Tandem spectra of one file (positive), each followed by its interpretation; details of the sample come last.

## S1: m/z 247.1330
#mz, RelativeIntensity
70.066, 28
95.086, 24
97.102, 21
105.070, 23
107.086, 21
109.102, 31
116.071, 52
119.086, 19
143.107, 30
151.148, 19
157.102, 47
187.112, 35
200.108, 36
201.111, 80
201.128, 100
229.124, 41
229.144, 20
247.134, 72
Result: Precursor loses H2O to 229.124, CH2O2 to 201.128, C2H4O2 to 187.112. Low-mass fragments fit 157.102 C12H13+, 119.086 C9H11+, 109.102 C8H13+, 107.086 C8H11+, 105.070 C8H9+, 97.102 C7H13+, 95.086 C7H11+, 70.066 C4H8N+. Commonly read as 70.066 (proline immonium), though other structures fit. Formula: undetermined. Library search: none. tR 12.6 min.

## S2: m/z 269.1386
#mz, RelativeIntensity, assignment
81.071, 33, C6H9+ loss of C8H12O5
95.086, 32, C7H11+ loss of C7H10O5
107.086, 25, C8H11+ loss of C6H10O5
109.102, 27, C8H13+ loss of C6H8O5
111.045, 17, C6H7O2+ loss of C8H14O3
111.081, 16, C7H11O+ loss of C7H10O4
121.102, 26, C9H13+ loss of C5H8O5
123.081, 64, C8H11O+ loss of C6H10O4
145.102, 19, C11H13+ loss of C3H8O5
147.117, 24, C11H15+ loss of C3H6O5
153.055, 100, C8H9O3+ loss of C6H12O2
163.112, 16, C11H15O+ loss of C3H6O4
165.092, 21, C10H13O2+ loss of C4H8O3
187.149, 21, 
205.159, 16, 
211.097, 18, C11H15O4+ loss of C3H6O
233.154, 18, 
251.201, 20, 
Result: C14H21O5+; most likely C14H20O5 as [M+H]+. No structure assigned. tR 12.8 min.

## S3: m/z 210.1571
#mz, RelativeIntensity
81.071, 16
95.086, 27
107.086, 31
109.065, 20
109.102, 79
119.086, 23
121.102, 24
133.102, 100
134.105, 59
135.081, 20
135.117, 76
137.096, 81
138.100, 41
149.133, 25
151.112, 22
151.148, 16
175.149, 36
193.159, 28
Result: Composition C13H21O2+; not identified further. The selected precursor is its M+1 isotope peak. tR 12.4 min.

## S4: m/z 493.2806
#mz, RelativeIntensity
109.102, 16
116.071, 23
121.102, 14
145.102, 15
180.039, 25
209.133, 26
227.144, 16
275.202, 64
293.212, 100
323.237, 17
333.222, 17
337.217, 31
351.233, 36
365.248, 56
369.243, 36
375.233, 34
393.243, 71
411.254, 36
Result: Low-mass fragments fit 145.102 C11H13+, 121.102 C9H13+, 116.071 C5H10NO2+, 109.102 C8H13+. Formula: undetermined. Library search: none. tR 12.3 min.

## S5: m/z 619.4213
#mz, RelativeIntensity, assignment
85.066, 14, C5H9O+
95.086, 5, C7H11+
135.117, 16, C10H15+
195.138, 6, C12H19O2+
211.149, 6, C16H19+
213.164, 7, C16H21+
227.144, 5, C16H19O+
231.175, 8, C16H23O+
245.154, 7, C16H21O2+
259.170, 7, C17H23O2+
307.243, 6, C23H31+
317.227, 7, C24H29+
325.253, 19, C23H33O+
335.238, 26, C24H31O+
343.264, 8, C23H35O2+
353.248, 100, C24H33O2+
371.259, 82, C24H35O3+
389.270, 11, C24H37O4+
Result: C36H59O8+; most likely C36H58O8 as [M+H]+. No structure assigned. tR 12.5 min.

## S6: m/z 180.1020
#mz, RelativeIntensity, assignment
107.074, 47, C7H9N+•
134.097, 100, C9H12N+ loss of CH2O2
152.107, 4, C9H14NO+ loss of CO
180.102, 24, C10H14NO2+ precursor
Result: Tentatively 2-(4-methylanilino)propanoic acid, Cc1ccc(NC(C)C(=O)O)cc1 (C10H13NO2, [M+H]+). Class: Carboxylic acids and derivatives. tR 12.6 min.
Ranked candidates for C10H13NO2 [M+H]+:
  2-(4-methylanilino)propanoic acid, Cc1ccc(NC(C)C(=O)O)cc1: 0.62
  something else: 0.38

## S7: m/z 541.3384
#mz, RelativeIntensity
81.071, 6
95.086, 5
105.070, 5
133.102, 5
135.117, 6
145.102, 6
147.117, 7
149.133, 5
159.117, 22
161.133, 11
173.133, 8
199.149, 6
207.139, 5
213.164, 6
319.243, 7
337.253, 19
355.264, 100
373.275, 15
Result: C29H49O9+; most likely C29H48O9 as [M+H]+. No structure assigned. Much of the strong signal is not assigned to this ion. tR 12.5 min.

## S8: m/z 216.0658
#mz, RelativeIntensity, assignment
72.082, 8, 
81.071, 4, 
85.065, 4, 
86.097, 19, 
118.087, 5, 
132.102, 16, 
135.117, 12, 
153.128, 9, 
170.060, 100, C11H8NO+ loss of CH2O2
Result: C12H10NO3+; most likely C12H9NO3 as [M+H]+. No structure assigned. tR 12.8 min.

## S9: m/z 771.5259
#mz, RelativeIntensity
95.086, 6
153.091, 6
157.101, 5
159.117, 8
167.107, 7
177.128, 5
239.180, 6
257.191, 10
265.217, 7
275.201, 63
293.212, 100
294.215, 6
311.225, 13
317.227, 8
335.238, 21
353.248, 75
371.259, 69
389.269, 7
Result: Low-mass fragments fit 159.117 C12H15+, 95.086 C7H11+. Formula: undetermined. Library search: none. tR 12.6 min.

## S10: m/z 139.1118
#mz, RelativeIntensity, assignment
55.055, 14, C4H7+ loss of C5H8O
67.055, 15, C5H7+ loss of C4H8O
69.071, 27, C5H9+ loss of C4H6O
79.055, 29, C6H7+ loss of C3H8O
81.071, 16, C6H9+ loss of C3H6O
83.050, 31, C5H7O+ loss of C4H8
91.055, 17, C7H7+ loss of C2H8O
93.071, 100, C7H9+ loss of C2H6O
95.050, 59, C6H7O+ loss of C3H8
95.086, 64, C7H11+ loss of C2H4O
97.065, 63, C6H9O+ loss of C3H6
111.045, 16, 
111.081, 16, C7H11O+ loss of C2H4
121.029, 31, 
121.040, 23, 
121.065, 33, 
121.102, 69, C9H13+ loss of H2O
139.112, 90, C9H15O+ precursor
Result: Composition C9H15O+; not identified further. A better scan would help confirm this. tR 12.7 min.

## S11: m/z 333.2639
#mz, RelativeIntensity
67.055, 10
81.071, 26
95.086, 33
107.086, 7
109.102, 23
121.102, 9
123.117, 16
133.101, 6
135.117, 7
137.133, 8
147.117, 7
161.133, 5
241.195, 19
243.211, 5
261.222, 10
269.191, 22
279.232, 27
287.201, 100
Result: C18H37O5+; most likely C18H36O5 as [M+H]+. No structure assigned. Much of the strong signal is not assigned to this ion. tR 12.7 min.

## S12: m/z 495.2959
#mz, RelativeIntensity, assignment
95.086, 27, C7H11+
107.086, 23, C8H11+
109.102, 26, C8H13+
133.102, 22, C10H13+
211.149, 23, C16H19+
225.164, 29, C17H21+
229.161, 33, C16H21O+
243.175, 36, C17H23O+
261.186, 46, C17H25O2+
271.170, 38, C18H23O2+
335.238, 66, C24H31O+ loss of C3H12O7
353.249, 80, C24H33O2+ loss of C3H10O6
371.259, 29, C24H35O3+ loss of C3H8O5
377.248, 79, C26H33O2+ loss of CH10O6
395.259, 100, C26H35O3+ loss of CH8O5
405.242, 22, C27H33O3+ loss of H10O5
413.269, 66, C26H37O4+ loss of CH6O4
423.254, 29, C27H35O4+ loss of H8O4
Result: C27H43O8+; most likely C27H42O8 as [M+H]+. No structure assigned. tR 12.7 min.

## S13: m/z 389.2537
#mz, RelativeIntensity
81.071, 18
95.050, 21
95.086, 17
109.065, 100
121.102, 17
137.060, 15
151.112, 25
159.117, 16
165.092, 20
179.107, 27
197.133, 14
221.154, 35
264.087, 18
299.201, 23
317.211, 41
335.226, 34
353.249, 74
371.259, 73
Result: Low-mass fragments fit 159.117 C12H15+, 121.102 C9H13+, 109.065 C7H9O+, 95.086 C7H11+, 95.050 C6H7O+, 81.071 C6H9+. Formula: undetermined. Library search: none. tR 12.7 min.

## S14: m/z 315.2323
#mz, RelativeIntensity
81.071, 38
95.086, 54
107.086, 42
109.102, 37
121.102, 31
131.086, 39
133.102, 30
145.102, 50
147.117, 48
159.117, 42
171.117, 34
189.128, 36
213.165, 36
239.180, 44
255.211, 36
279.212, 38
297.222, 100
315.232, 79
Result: Precursor loses H2O to 297.222, 2 H2O to 279.212, C2H4O2 to 255.211. Low-mass fragments fit 171.117 C13H15+, 159.117 C12H15+, 147.117 C11H15+, 145.102 C11H13+, 133.102 C10H13+, 131.086 C10H11+, 121.102 C9H13+, 109.102 C8H13+, 107.086 C8H11+, 95.086 C7H11+, 81.071 C6H9+. Formula: undetermined. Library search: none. tR 12.8 min.

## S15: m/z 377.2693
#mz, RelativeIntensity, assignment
81.071, 16, C6H9+
95.086, 13, C7H11+
105.071, 17, C8H9+
107.086, 11, C8H11+
121.102, 13, C9H13+
133.102, 17, C10H13+
145.102, 15, C11H13+
147.117, 14, C11H15+
159.117, 43, C12H15+
161.133, 17, C12H17+
173.133, 14, C13H17+
199.149, 12, C15H19+ loss of C8H18O4
281.227, 13, C21H29+ loss of C2H8O4
299.237, 11, C21H31O+ loss of C2H6O3
305.227, 12, C23H29+ loss of H8O4
323.238, 30, C23H31O+ loss of 3 H2O
341.248, 100, C23H33O2+ loss of 2 H2O
359.259, 20, C23H35O3+ loss of H2O
Result: Tentatively Norcholic acid, CC(CC(=O)O)C1CCC2C3C(O)CC4CC(O)CCC4(C)C3CC(O)C12C (C23H38O5, [M+H-H2O]+). tR 12.7 min.
Ranked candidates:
  Norcholic acid, CC(CC(=O)O)C1CCC2C3C(O)CC4CC(O)CCC4(C)C3CC(O)C12C as [M+H-H2O]+: 0.57
  Noravicholic acid, CC(CC(=O)O)C1C(O)CC2C3C(O)CC4CC(O)CCC4(C)C3CCC21C as [M+H-H2O]+: 0.06
  CC(CC(=O)O)C1CCC2C3C=CC4CC(O)CCC4(C)C3CC(O)C12C as [M+H]+: 0.05
  Norhyocholic acid, CC(CC(=O)O)C1CCC2C3C(O)C(O)C4CC(O)CCC4(C)C3CCC12C as [M+H-H2O]+: 0.03
  something else: 0.29

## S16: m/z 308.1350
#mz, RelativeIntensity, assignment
75.027, 100, C3H7S+
81.071, 9, C6H9+
85.066, 18, C5H9O+
95.050, 12, C6H7O+
95.086, 32, C7H11+
107.086, 8, C8H11+
113.060, 28, C6H9O2+ loss of C7H17NOS2
123.081, 27, C8H11O+ loss of C5H15NO2S2
132.089, 9, 
141.091, 43, C8H13O2+ loss of C5H13NOS2
143.053, 8, C7H11OS+ loss of C6H15NO2S
151.076, 27, C9H11O2+ loss of C4H15NOS2
166.123, 14, C10H16NO+ loss of C3H10O2S2
187.097, 8, 
214.126, 28, C11H20NOS+ loss of C2H6O2S
224.111, 10, C12H18NOS+ loss of CH8O2S
242.121, 22, C12H20NO2S+ loss of CH6OS
290.177, 8, 
Result: Best ion formula, uncertain: C13H26NO3S2+. tR 12.5 min.

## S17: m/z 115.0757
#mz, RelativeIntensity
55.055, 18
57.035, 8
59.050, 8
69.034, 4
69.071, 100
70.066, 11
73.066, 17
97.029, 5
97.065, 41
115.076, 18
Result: Precursor loses H2O to 97.065, C2H2O to 73.066, CH2O2 to 69.071, C2H4O2 to 55.055. Low-mass fragments fit 97.065 C6H9O+, 73.066 C4H9O+, 70.066 C4H8N+, 69.071 C5H9+, 59.050 C3H7O+, 57.035 C3H5O+, 55.055 C4H7+. Formula: undetermined. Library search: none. tR 12.5 min.

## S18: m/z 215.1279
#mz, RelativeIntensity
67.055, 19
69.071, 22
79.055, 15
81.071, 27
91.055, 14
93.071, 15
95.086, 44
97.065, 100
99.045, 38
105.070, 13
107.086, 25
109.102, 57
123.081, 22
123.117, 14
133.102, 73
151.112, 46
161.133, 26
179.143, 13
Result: Precursor loses CH2O2 + H2O to 151.112, C6H10O4 to 69.071. Low-mass fragments fit 161.133 C12H17+, 123.117 C9H15+, 109.102 C8H13+, 107.086 C8H11+, 99.045 C5H7O2+, 97.065 C6H9O+, 95.086 C7H11+, 93.071 C7H9+, 81.071 C6H9+, 79.055 C6H7+, 69.071 C5H9+, 67.055 C5H7+. Formula: undetermined. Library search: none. tR 12.5 min.

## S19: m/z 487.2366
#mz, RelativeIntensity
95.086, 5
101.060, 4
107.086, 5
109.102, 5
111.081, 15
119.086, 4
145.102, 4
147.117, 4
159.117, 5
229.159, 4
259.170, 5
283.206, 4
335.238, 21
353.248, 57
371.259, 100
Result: Best ion formula, uncertain: C24H39O8S+. tR 12.3 min.

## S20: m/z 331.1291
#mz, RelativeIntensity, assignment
81.071, 15, C6H9+
93.070, 10, C7H9+
95.086, 17, C7H11+
107.086, 11, C8H11+
109.102, 12, C8H13+
121.101, 15, C9H13+
135.117, 12, C10H15+ loss of C7H4N2O5
146.060, 9, C9H8NO+ loss of C8H11NO4
162.055, 30, C9H8NO2+ loss of C8H11NO3
180.066, 100, C9H10NO3+ loss of C8H9NO2
193.102, 10, C15H13+ loss of C2H6N2O5
239.143, 18, 
267.139, 15, 
271.108, 13, C15H15N2O3+ loss of C2H4O2
277.217, 11, 
285.149, 33, 
287.082, 12, 
313.118, 10, C17H17N2O4+ loss of H2O
Result: C17H19N2O5+; most likely C17H18N2O5 as [M+H]+. No structure assigned. tR 12.3 min.

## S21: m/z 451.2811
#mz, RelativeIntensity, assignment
109.102, 9, C8H13+
121.040, 22, C6H5N2O+
125.097, 4, C8H13O+
139.051, 100, C6H7N2O2+
155.107, 4, C9H15O2+
173.118, 5, C9H17O3+
204.175, 4, C14H22N+
433.271, 18, C24H37N2O5+ loss of H2O
451.282, 38, C24H39N2O6+ precursor
Result: Best ion formula, uncertain: C24H39N2O6+. tR 12.4 min.

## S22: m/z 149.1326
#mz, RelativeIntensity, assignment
59.050, 9, 
67.055, 5, C5H7+ loss of C6H10
69.071, 5, C5H9+ loss of C6H8
73.066, 14, 
79.055, 12, C6H7+ loss of C5H10
81.071, 16, C6H9+ loss of C5H8
91.055, 10, C7H7+ loss of C4H10
93.071, 36, C7H9+ loss of C4H8
103.055, 13, 
105.071, 10, C8H9+ loss of C3H8
107.050, 7, 
107.086, 46, C8H11+ loss of C3H6
121.029, 9, 
121.065, 8, 
121.102, 88, C9H13+ loss of C2H4
131.050, 100, 
131.086, 5, 
149.133, 50, C11H17+ precursor
Result: Composition C11H17+; not identified further. tR 12.5 min.

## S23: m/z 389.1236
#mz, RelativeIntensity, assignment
95.086, 15, C7H11+
101.060, 7, C5H9O2+
107.086, 7, C8H11+
109.102, 9, C8H13+
121.102, 8, C9H13+
149.060, 28, C9H9O2+
161.060, 26, C10H9O2+
195.066, 15, C10H11O4+ loss of C10H10O4
203.071, 15, C12H11O3+ loss of C8H10O5
211.149, 16, C16H19+ loss of C4H2O8
253.195, 11, 
270.199, 9, 
311.092, 58, C18H15O5+ loss of C2H6O3
317.229, 8, 
335.238, 31, 
353.248, 100, 
371.113, 99, C20H19O7+ loss of H2O
371.259, 65, 
Result: Best ion formula, uncertain: C20H21O8+. tR 12.3 min.

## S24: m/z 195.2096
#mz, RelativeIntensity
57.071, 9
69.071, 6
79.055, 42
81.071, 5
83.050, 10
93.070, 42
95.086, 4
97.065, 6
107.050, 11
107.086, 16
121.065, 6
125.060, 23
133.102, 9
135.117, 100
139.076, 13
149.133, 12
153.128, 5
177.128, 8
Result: Low-mass fragments fit 81.071 C6H9+, 69.071 C5H9+. Formula: undetermined. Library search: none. tR 12.5 min.

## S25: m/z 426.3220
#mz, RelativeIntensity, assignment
81.071, 5, C6H9+
107.086, 4, C8H11+
145.102, 4, C11H13+
159.117, 8, C12H15+
213.164, 8, C16H21+
227.180, 16, C17H23+ loss of C7H21NO5
228.183, 14, 
245.154, 5, 
319.243, 5, 
336.241, 9, 
337.253, 8, C24H33O+ loss of H11NO4
353.248, 17, 
354.252, 43, 
355.264, 100, C24H35O2+ loss of H9NO3
371.259, 16, 
372.262, 42, 
373.274, 23, C24H37O3+ loss of 2 H2O + NH3
390.275, 8, 
Result: Likely cholic acid, CC(CCC(=O)O)C1CCC2C3C(O)CC4CC(O)CCC4(C)C3CC(O)C12C or a close isomer (C24H40O5, [M+NH4]+). tR 12.4 min.
Ranked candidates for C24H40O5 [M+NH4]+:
  cholic acid, CC(CCC(=O)O)C1CCC2C3C(O)CC4CC(O)CCC4(C)C3CC(O)C12C: 0.24
  Muricholic acid, CC(CCC(=O)O)C1CCC2C3C(O)C(O)C4CC(O)CCC4(C)C3CCC12C: 0.10
  CC(CCC(=O)O)C1CCC2C3C(O)CC4CC(O)CCC4(C)C3C(O)CC12C: 0.06
  CC(CCC(=O)O)C1CC(O)C2C3CCC4CC(O)CCC4(C)C3C(O)CC12C: 0.05
  CC(CCC(=O)O)C1C(O)CC2C3C(O)CC4CCCCC4(C)C3CC(O)C21C: 0.05
  something else: 0.50

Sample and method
Organism or sample type: Mus musculus
MS platform: Q-Exactive
Study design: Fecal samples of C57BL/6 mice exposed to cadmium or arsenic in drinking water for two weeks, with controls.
This injection: medium: drinking water; method: nanoLC Q-Exactive positive DDA; material: feces; strain: C57BL/6; time: 2 weeks exposure
Data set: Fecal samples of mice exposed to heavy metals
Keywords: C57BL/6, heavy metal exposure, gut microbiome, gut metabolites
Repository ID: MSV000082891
